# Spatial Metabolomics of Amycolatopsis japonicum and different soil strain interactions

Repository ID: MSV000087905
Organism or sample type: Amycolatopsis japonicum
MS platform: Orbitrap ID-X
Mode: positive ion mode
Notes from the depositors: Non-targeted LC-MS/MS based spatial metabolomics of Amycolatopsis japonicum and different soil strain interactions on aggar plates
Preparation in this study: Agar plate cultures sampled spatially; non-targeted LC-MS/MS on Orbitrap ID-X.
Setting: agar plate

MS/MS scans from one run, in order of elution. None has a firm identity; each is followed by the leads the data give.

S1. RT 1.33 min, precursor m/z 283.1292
minor (up to 5%): 172.060 [C7H10NO4+], 139.039, 135.092 [C8H11N2+] | intermediate (5 to 20%): 283.129 [C13H19N2O5+ (precursor)], 237.087 [C11H13N2O4+], 194.042, 154.049 [C7H8NO3+], 152.032, 129.054 [C6H9O3+], 126.055 [C6H8NO2+], 111.044 [C6H7O2+], 108.044 [C6H6NO+], 101.059 [C5H9O2+], 97.028 [C5H5O2+], 84.044 [C4H6NO+], 83.049 [C5H7O+] | dominant (over 20%): 212.053, 109.076 [C6H9N2+]
-> Best ion formula, uncertain: C13H19N2O5+. This scan alone may not settle the call. (p = 0.78)

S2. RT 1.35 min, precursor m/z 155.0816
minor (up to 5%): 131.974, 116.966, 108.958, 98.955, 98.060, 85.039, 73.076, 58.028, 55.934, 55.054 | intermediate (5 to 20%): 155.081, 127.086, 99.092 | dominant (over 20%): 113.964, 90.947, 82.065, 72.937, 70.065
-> Composition C7H11N2O2+; not identified further. Some main peaks are unassigned, so the spectrum may be mixed.

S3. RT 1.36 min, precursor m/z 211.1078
minor (up to 5%): 187.917, 151.087 [C8H11N2O+], 138.128, 114.055, 110.060, 95.060, 82.065, 60.044 | intermediate (5 to 20%): 211.108 [C10H15N2O3+ (precursor)], 140.071 [C7H10NO2+], 125.071 [C6H9N2O+], 124.076 [C7H10NO+], 98.060 [C5H8NO+], 86.096 [C5H12N+] | dominant (over 20%): 152.071 [C8H10NO2+], 134.060 [C8H8NO+], 87.044 [C4H7O2+], 70.065 [C4H8N+]
-> [M+H]+ of C10H14N2O3; best candidate, uncertain: CC(=O)NCc1c(CO)cnc(C)c1O. (p = 0.58).
Ranked candidates for C10H14N2O3 [M+H]+: 0.58 CC(=O)NCc1c(CO)cnc(C)c1O | 0.04 CC(=O)NCc1c(C)cc(C)n(O)c1=O | 0.38 none of these

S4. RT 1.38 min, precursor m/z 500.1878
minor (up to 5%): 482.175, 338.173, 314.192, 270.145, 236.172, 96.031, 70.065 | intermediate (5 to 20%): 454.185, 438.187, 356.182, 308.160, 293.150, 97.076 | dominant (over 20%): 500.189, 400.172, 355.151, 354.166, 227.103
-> Candidate ion formulas, none certain: C21H30N3O11+ (90% of fragment height). If right, neutral C21H29N3O11, [M+H]+. If C21H30N3O11+: fragments: 482.175 C21H28N3O10+, 438.187 C20H28N3O8+, 400.172 C17H26N3O8+, 356.182 C16H26N3O6+, 355.151 C16H23N2O7+, 354.166 C16H24N3O6+, 308.160 C15H22N3O4+, 293.150 C15H21N2O4+, 270.145 C12H20N3O4+, 227.103 C10H15N2O4+, 97.076 C5H9N2+, 70.065 C4H8N+. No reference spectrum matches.

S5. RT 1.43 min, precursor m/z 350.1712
intermediate (5 to 20%): 350.173 [C17H24N3O5+ (precursor)], 206.067, 141.055 [C7H9O3+], 130.049 [C5H8NO3+], 102.055 [C4H8NO2+], 100.039 [C4H6NO2+], 96.044 [C5H6NO+], 90.055 [C3H8NO2+], 86.096 [C5H12N+], 85.028 [C4H5O2+], 68.049 [C4H6N+] | dominant (over 20%): 221.129 [C12H17N2O2+], 160.060 [C6H10NO4+], 142.050 [C6H8NO3+], 135.092 [C8H11N2+], 114.055 [C5H8NO2+], 87.044 [C4H7O2+], 84.044 [C4H6NO+]
-> Best ion formula, uncertain: C17H24N3O5+. Another ion of the same compound would help confirm this. (p = 0.57)

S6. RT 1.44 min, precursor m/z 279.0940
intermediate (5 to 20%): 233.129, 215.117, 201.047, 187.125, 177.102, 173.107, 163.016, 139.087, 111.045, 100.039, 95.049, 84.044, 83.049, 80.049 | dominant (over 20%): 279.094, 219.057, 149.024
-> Best ion formula, uncertain: C18H16OP+. This scan alone may not settle the call. Some main peaks are unassigned, so the spectrum may be mixed.

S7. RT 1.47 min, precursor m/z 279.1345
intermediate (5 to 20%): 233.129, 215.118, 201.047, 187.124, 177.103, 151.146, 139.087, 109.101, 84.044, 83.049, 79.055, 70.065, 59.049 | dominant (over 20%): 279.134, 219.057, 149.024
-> Composition C14H19N2O4+; not identified further. This scan alone may not settle the call.

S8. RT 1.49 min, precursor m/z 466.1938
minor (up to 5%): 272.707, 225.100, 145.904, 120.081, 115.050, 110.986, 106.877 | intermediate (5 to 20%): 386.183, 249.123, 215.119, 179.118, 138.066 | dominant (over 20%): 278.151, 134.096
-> Small ions: 138.066 C6H8N3O+, 134.096 C9H12N+. Candidate ion formulas, none certain: C20H28N5O8+ (80% of fragment height). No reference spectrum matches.

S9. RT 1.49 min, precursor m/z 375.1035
intermediate (5 to 20%): 273.072 [C10H13N2O7+], 269.077 [C11H13N2O6+], 255.061 [C10H11N2O6+], 212.079 [C9H12N2O4+•], 200.054 [C8H10NO5+], 182.118 [C10H16NO2+], 182.044 [C8H8NO4+], 169.134, 168.090, 160.061 [C6H10NO4+], 141.066 [C6H9N2O2+], 100.039 [C4H6NO2+], 84.044 [C4H6NO+], 72.080 [C4H10N+] | dominant (over 20%): 258.085 [C10H14N2O6+•], 240.075 [C10H12N2O5+•], 200.128, 142.073
-> Likely formula C14H18N2O10 ([M+H]+, ion C14H19N2O10+). (p = 0.76)

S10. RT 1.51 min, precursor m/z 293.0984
minor (up to 5%): 195.073, 150.091 [C9H12NO+], 137.079, 130.086 [C6H12NO2+], 114.055 [C5H8NO2+] | intermediate (5 to 20%): 161.064, 160.059 [C6H10NO4+], 147.076 [C5H11N2O3+], 136.076 [C8H10NO+], 134.096 [C9H12N+], 129.102 [C6H13N2O+], 101.043, 100.039 [C4H6NO2+], 84.044 [C4H6NO+] | dominant (over 20%): 197.053, 130.050 [C5H8NO3+], 120.081 [C8H10N+], 84.081 [C5H10N+]
-> Best ion formula, uncertain: C10H17N2O8+. Class: Carboxylic acids and derivatives. (p = 0.68)

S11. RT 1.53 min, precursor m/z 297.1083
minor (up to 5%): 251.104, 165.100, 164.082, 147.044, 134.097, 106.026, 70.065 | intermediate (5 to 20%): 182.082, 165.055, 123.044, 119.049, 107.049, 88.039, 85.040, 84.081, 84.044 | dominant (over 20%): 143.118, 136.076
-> Composition C13H17N2O6+; not identified further.

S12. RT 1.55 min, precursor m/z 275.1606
minor (up to 5%): 170.082 [C8H12NO3+], 100.039, 84.081, 83.013, 82.029, 72.081, 56.049 | intermediate (5 to 20%): 143.118 [C7H15N2O+], 84.044 [C4H6NO+] | dominant (over 20%): 128.034 [C5H6NO3+], 60.081 [C3H10N+]
-> Best ion formula, uncertain: C12H23N2O5+. (p = 0.81)

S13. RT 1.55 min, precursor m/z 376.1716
intermediate (5 to 20%): 263.087 [C9H15N2O7+], 245.077 [C9H13N2O6+], 243.134 [C11H19N2O4+], 240.056, 229.119 [C10H17N2O4+], 215.085, 201.123 [C9H17N2O3+], 197.129 [C10H17N2O2+], 183.113 [C9H15N2O2+], 148.061 [C5H10NO4+], 134.045 [C4H8NO4+], 130.050 [C5H8NO3+], 129.066 [C5H9N2O2+], 102.055 [C4H8NO2+], 88.039 [C3H6NO2+], 84.044 [C4H6NO+] | dominant (over 20%): 215.140 [C10H19N2O3+], 86.096 [C5H12N+]
-> Tentatively Ile-Glu-Asp, CCC(C)C(N)C(=O)NC(CCC(=O)O)C(=O)NC(CC(=O)O)C(=O)O or a related isomer (C15H25N3O8, [M+H]+). Class: Polypeptides. (p = 0.52).
Ranked candidates for C15H25N3O8 [M+H]+: 0.33 Ile-Glu-Asp, CCC(C)C(N)C(=O)NC(CCC(=O)O)C(=O)NC(CC(=O)O)C(=O)O | 0.05 Leu-Glu-Asp, CC(C)CC(N)C(=O)NC(CCC(=O)O)C(=O)NC(CC(=O)O)C(=O)O | 0.62 none of these

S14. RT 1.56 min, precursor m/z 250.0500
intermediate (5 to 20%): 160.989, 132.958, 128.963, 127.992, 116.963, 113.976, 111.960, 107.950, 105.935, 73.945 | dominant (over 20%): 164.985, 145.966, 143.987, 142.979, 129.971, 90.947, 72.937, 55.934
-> Reads as inorganic or metal-containing ion. (p = 0.80)

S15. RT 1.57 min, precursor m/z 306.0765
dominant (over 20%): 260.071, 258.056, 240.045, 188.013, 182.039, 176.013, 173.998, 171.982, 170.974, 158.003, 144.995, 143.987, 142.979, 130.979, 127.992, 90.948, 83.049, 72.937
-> Reads as iron adduct ion (FeC12H21NO3Na+). (p = 0.83)

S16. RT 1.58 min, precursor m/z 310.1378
minor (up to 5%): 183.048, 143.118, 139.086, 74.023 [C2H4NO2+] | intermediate (5 to 20%): 267.098, 227.103 [C10H15N2O4+], 183.113 [C9H15N2O2+], 172.061 [C7H10NO4+], 156.066 [C7H10NO3+], 126.055 [C6H8NO2+], 114.055 [C5H8NO2+], 110.060 [C6H8NO+], 87.044 [C4H7O2+], 85.028 [C4H5O2+] | dominant (over 20%): 184.061 [C8H10NO4+], 138.055 [C7H8NO2+], 97.076 [C5H9N2+], 84.044 [C4H6NO+]
-> Likely formula C12H21N3O5 ([M+Na]+, ion C12H21N3NaO5+). This scan alone may not settle the call. (p = 0.87).
Ranked candidates for C12H21N3O5 [M+Na]+: 0.15 CC(=O)NCCCCC(NC(=O)CNC(C)=O)C(=O)O (in silico) | 0.85 none of these

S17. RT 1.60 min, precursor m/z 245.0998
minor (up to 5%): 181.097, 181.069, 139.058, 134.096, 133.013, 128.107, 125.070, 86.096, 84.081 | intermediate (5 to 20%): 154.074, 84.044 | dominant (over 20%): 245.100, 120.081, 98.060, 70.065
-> Small ions: 120.081 C8H10N+, 98.060 C5H8NO+, 84.044 C4H6NO+, 70.065 C4H8N+. Commonly read as 120.081 (phenylalanine immonium), 70.065 (proline immonium), though other structures fit. No confident formula. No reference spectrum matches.

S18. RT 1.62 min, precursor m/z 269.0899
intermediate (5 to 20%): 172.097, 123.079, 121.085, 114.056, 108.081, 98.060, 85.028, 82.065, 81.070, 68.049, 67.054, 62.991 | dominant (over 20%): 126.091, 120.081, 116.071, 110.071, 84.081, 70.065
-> Small ions: 172.097 C8H14NO3+, 126.091 C7H12NO+, 120.081 C8H10N+, 116.071 C5H10NO2+, 110.071 C5H8N3+, 108.081 C7H10N+, 98.060 C5H8NO+, 85.028 C4H5O2+, 84.081 C5H10N+, 82.065 C5H8N+, 81.070 C6H9+, 70.065 C4H8N+, 68.049 C4H6N+, 67.054 C5H7+. Commonly read as 120.081 (phenylalanine immonium), 110.071 (histidine immonium), 84.081 (lysine or pipecolate immonium), though other structures fit. No confident formula. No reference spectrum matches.

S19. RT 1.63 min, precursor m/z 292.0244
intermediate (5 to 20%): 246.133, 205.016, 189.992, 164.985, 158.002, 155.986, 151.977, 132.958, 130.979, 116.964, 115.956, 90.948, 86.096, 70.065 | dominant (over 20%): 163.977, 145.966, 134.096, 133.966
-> Reads as inorganic or metal-containing ion. (p = 0.80)

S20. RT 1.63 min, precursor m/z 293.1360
intermediate (5 to 20%): 293.138, 275.125, 215.104, 190.109, 188.070, 134.097 [C9H12N+], 132.065 [C5H10NO3+], 100.076 [C5H10NO+], 72.044 [C3H6NO+] | dominant (over 20%): 233.115, 162.078 [C9H10N2O+•], 160.061 [C6H10NO4+], 150.078 [C8H10N2O+•], 144.066 [C6H10NO3+], 142.050 [C6H8NO3+], 114.055 [C5H8NO2+], 100.039 [C4H6NO2+], 98.060 [C5H8NO+]
-> Best ion formula, uncertain: C11H21N2O7+. Another ion of the same compound would help confirm this. (p = 0.60)

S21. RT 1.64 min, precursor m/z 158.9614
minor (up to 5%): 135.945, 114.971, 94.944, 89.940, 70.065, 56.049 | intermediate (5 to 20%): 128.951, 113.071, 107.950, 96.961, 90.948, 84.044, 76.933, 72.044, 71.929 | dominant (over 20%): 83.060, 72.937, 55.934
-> Reads as inorganic or metal-containing ion. (p = 0.80)

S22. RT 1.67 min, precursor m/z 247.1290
minor (up to 5%): 230.103, 156.102, 102.055, 56.049 | intermediate (5 to 20%): 184.097 [C9H14NO3+], 130.050 [C5H8NO3+ (*C(=O)CCC(N)C(=O)O)], 118.086 [C5H12NO2+ (*NC(C(=O)O)C(C)C)], 55.054 [C4H7+] | dominant (over 20%): 84.044 [C4H6NO+], 72.081 [C4H10N+ valine immonium]
-> Likely gamma-glutamylvaline, CC(C)C(NC(=O)CCC(N)C(=O)O)C(=O)O (C10H18N2O5, [M+H]+). Class: Carboxylic acids and derivatives. (p = 0.71).
Ranked candidates for C10H18N2O5 [M+H]+: 0.71 gamma-glutamylvaline, CC(C)C(NC(=O)CCC(N)C(=O)O)C(=O)O | 0.04 2-amino-5-[[(1S)-1-carboxybutyl]amino]-5-oxopentanoic acid, CCCC(NC(=O)CCC(N)C(=O)O)C(=O)O | 0.25 none of these

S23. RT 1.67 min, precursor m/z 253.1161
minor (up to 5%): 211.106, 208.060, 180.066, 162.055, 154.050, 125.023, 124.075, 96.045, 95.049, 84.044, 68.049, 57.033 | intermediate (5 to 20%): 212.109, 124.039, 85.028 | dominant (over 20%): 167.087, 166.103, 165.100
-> Composition C10H18N2NaO4+; not identified further. This scan alone may not settle the call. Some main peaks are unassigned, so the spectrum may be mixed.

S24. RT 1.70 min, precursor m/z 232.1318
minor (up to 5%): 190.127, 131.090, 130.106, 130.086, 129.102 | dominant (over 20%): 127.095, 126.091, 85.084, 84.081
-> Small ions: 126.091 C7H12NO+, 84.081 C5H10N+. Commonly read as 84.081 (lysine or pipecolate immonium), though other structures fit. No confident formula. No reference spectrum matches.

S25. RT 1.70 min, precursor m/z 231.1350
minor (up to 5%): 191.128, 129.102, 56.049 | intermediate (5 to 20%): 128.097, 127.095, 86.087 | dominant (over 20%): 126.091 [C7H12NO+], 85.084, 84.081 [C5H10N+]
-> Likely N,N'-Diacetyl-lysine, CC(=O)NCCCCC(NC(C)=O)C(=O)O (C10H18N2O4, [M+H]+). (p = 0.75).
Ranked candidates for C10H18N2O4 [M+H]+: 0.75 N,N'-Diacetyl-lysine, CC(=O)NCCCCC(NC(C)=O)C(=O)O | 0.25 none of these
